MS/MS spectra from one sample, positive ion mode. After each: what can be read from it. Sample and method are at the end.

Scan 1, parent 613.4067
strong (>30%): 116.107 [C6H14NO+]
medium (5-30%): 84.081 [C5H10N+] 123.117 [C9H15+] 142.122 [C8H16NO+] 216.124 [C10H18NO4+] 298.203 [C19H26N2O+•] 399.287 613.409 [C32H57N2O9+ precursor]
weak (<5%): 81.070 166.159 198.186 202.108 324.218 430.508
Assignment: C32H57N2O9+; most likely C32H56N2O9 as [M+H]+. No structure assigned. Observed at 3.9 min.

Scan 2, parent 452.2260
strong (>30%): 84.081 [C5H10N+] 166.159 [C11H20N+] 298.201 [C16H28NO4+]
medium (5-30%): 123.117 [C9H15+] 452.226 [C21H35NNaO8+ precursor]
weak (<5%): 81.070 110.097 115.039 242.139 320.183
Assignment: Tentatively COC(=O)CCC(=O)OCCN1C(C)(C)CC(OC(=O)CCC(=O)OC)CC1(C)C (C21H35NO8, [M+Na]+). Observed at 4.5 min.
Structure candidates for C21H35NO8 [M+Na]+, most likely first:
COC(=O)CCC(=O)OCCN1C(C)(C)CC(OC(=O)CCC(=O)OC)CC1(C)C 52%
something else 48%

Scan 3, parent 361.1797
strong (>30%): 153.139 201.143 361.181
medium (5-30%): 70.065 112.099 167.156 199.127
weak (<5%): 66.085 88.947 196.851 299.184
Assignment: Low-mass fragments fit 153.139 C9H17N2+, 70.065 C4H8N+. Tentative formulas, best first: C16H29N2O5S+ (score 0.15, explains 67%). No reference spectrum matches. Observed at 4.0 min.

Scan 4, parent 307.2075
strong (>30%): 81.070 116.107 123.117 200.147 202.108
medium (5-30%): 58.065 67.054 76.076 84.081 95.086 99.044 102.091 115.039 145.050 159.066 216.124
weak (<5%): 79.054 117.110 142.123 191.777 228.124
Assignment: Low-mass fragments fit 123.117 C9H15+, 102.091 C5H12NO+, 99.044 C5H7O2+, 95.086 C7H11+, 84.081 C5H10N+, 81.070 C6H9+, 76.076 C3H10NO+, 67.054 C5H7+, 58.065 C3H8N+. No confident formula. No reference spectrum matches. Observed at 3.9 min.

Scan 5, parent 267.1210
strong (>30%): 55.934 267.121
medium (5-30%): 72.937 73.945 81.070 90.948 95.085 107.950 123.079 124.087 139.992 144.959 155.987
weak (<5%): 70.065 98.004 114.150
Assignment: Tentative composition C12H20NaO5+. The call may need more than this one scan. Some main peaks are unassigned, so the spectrum may be mixed. Observed at 3.5 min.

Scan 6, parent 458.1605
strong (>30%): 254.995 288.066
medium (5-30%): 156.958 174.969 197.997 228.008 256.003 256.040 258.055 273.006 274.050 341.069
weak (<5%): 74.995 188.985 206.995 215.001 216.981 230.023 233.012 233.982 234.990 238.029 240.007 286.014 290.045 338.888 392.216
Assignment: Tentative formulas, best first: C19H28N3O8S+ (score 0.29, explains 93%). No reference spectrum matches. Observed at 4.3 min.

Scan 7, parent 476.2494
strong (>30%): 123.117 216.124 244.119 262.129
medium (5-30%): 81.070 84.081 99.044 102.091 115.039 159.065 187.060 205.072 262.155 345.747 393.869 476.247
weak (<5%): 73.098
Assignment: Tentative formulas, best first: C22H38NO10+ (score 0.87, explains 82%). Assuming C22H38NO10+: fragments: 262.129 C11H20NO6+, 244.119 C11H18NO5+, 216.124 C10H18NO4+, 187.060 C8H11O5+, 159.065 C7H11O4+, 123.117 C9H15+, 115.039 C5H7O3+, 99.044 C5H7O2+, 81.070 C6H9+. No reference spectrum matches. Observed at 3.5 min.

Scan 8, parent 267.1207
strong (>30%): 55.054 [C4H7+] 69.033 [C4H5O+] 83.049 [C5H7O+] 133.101 [C10H13+] 267.121 [C12H20NaO5+ precursor]
medium (5-30%): 55.018 [C3H3O+] 55.934 57.070 [C4H9+] 67.054 [C5H7+] 71.049 [C4H7O+] 79.054 [C6H7+] 81.070 [C6H9+] 91.054 [C7H7+] 93.070 [C7H9+] 95.049 [C6H7O+] 95.085 [C7H11+] 97.065 [C6H9O+] 105.070 [C8H9+] 107.085 [C8H11+] 109.064 [C7H9O+] 109.101 [C8H13+] 111.080 [C7H11O+] 117.070 [C9H9+] 119.085 [C9H11+] 121.065 [C8H9O+] 121.101 [C9H13+] 123.080 [C8H11O+] 147.080 [C10H11O+] 151.112 [C10H15O+] 191.104 [C10H16NaO2+ (loss of C2H4O3)] 193.086 [C11H13O3+ (loss of CH7NaO2)] 197.117 [C11H17O3+ (loss of CH3NaO2)] 249.148
weak (<5%): 69.070 [C5H9+] 99.044 [C5H7O2+] 183.101 [C10H15O3+ (loss of C2H5NaO2)]
Assignment: C12H20NaO5+; most likely C12H20O5 as [M+Na]+. No structure assigned. Observed at 4.4 min.

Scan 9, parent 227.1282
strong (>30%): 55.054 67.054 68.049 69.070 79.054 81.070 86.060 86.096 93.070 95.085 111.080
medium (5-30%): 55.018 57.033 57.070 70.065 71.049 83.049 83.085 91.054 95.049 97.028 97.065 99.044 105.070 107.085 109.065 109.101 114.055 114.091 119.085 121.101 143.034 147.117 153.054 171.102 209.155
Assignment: Mass differences fit C5H8O4 to 95.085, C6H10O4 to 81.070. Low-mass fragments fit 171.102 C9H15O3+, 153.054 C8H9O3+, 147.117 C11H15+, 143.034 C6H7O4+, 121.101 C9H13+, 119.085 C9H11+, 111.080 C7H11O+, 109.101 C8H13+, 109.065 C7H9O+, 107.085 C8H11+, 105.070 C8H9+, 99.044 C5H7O2+, 97.065 C6H9O+, 97.028 C5H5O2+, 95.085 C7H11+, 95.049 C6H7O+, 93.070 C7H9+, 91.054 C7H7+, 86.096 C5H12N+, 83.085 C6H11+, 83.049 C5H7O+, 81.070 C6H9+, 79.054 C6H7+, 71.049 C4H7O+, 70.065 C4H8N+, 69.070 C5H9+, 68.049 C4H6N+, 67.054 C5H7+, 57.070 C4H9+, 57.033 C3H5O+, 55.054 C4H7+, 55.018 C3H3O+. No confident formula. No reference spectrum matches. Observed at 3.4 min.

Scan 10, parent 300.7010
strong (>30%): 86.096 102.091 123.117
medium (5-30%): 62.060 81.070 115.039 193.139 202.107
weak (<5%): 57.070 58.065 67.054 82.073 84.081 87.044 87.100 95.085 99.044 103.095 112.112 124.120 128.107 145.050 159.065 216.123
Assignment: Low-mass fragments fit 86.096 C5H12N+, 81.070 C6H9+, 62.060 C2H8NO+. No confident formula. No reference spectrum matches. Observed at 3.4 min.

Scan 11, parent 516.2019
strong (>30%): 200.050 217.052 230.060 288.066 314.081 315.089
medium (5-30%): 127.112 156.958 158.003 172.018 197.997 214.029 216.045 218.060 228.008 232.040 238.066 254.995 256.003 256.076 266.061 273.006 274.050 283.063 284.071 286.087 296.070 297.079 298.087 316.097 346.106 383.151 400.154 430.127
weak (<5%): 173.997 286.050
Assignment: Low-mass fragments fit 127.112 C8H15O+. Tentative formulas, best first: C22H34N3O9S+ (score 0.18, explains 100%). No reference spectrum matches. Observed at 4.3 min.

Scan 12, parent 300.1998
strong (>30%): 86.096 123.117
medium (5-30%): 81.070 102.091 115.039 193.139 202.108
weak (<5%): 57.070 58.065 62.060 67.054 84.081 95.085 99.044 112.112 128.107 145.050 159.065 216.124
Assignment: Low-mass fragments fit 123.117 C9H15+, 102.091 C5H12NO+, 86.096 C5H12N+, 81.070 C6H9+. Tentative formulas, best first: C16H30NO2S+ (score 0.31, explains 76%). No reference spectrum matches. Observed at 3.4 min.

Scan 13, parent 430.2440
strong (>30%): 216.123 [C10H18NO4+]
medium (5-30%): 81.070 [C6H9+] 102.091 [C5H12NO+] 115.039 [C5H7O3+] 123.117 [C9H15+] 159.065 [C7H11O4+] 430.244 [C21H36NO8+ precursor]
weak (<5%): 84.081 [C5H10N+ tetrahydropyridinium (piperidine type)] 95.086 99.044 176.092 242.139 298.202
Assignment: [M+H]+ of C21H35NO8, probably COC(=O)CCC(=O)OCCN1C(C)(C)CC(OC(=O)CCC(=O)OC)CC1(C)C. Likely class: Carboxylic acids and derivatives. Observed at 4.5 min.
Structure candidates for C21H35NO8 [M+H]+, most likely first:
COC(=O)CCC(=O)OCCN1C(C)(C)CC(OC(=O)CCC(=O)OC)CC1(C)C 78%
something else 22%

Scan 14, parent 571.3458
strong (>30%): 275.072 [C7H11N6O6+] 297.169 [C16H25O5+] 298.172 [C9H24N5O6+] 299.174 [C18H23N2O2+] 317.156 [C11H21N6O5+] 537.302 [C25H41N6O7+ (loss of CH6O)]
medium (5-30%): 81.070 [C6H9+] 123.117 [C9H15+] 159.023 177.034 195.045 [C13H7O2+] 227.052 245.061 257.061 269.132 [C21H17+] 272.071 [C18H10NO2+] 273.075 [C15H13O5+] 281.049 281.135 293.083 299.057 299.143 [C22H19O+] 300.062 [C14H10N3O5+] 310.085 311.092 317.065 329.101 366.074 367.170 379.171 397.093 397.184 415.193 [C16H27N6O7+] 427.137 462.705 469.922
Assignment: Tentative composition C26H47N6O8+. A better scan would help confirm this. Observed at 4.5 min.

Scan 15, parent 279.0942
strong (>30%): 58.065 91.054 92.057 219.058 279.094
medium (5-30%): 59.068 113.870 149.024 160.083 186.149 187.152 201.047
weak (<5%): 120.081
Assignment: Composition C18H16OP+; not identified further. Some main peaks are unassigned, so the spectrum may be mixed. Observed at 4.5 min.

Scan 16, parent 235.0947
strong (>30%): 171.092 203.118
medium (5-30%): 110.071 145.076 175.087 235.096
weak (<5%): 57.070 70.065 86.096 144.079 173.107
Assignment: Composition C11H16NaO4+; not identified further. Another ion of the same compound would help confirm this. Some main peaks are unassigned, so the spectrum may be mixed. Observed at 3.8 min.

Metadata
Sample origin: Streptomyces coelicolor
Instrument: Orbitrap ID-X
Extract: ethyl acetate
Method: Orbitrap ID-X LC-MS/MS
Study: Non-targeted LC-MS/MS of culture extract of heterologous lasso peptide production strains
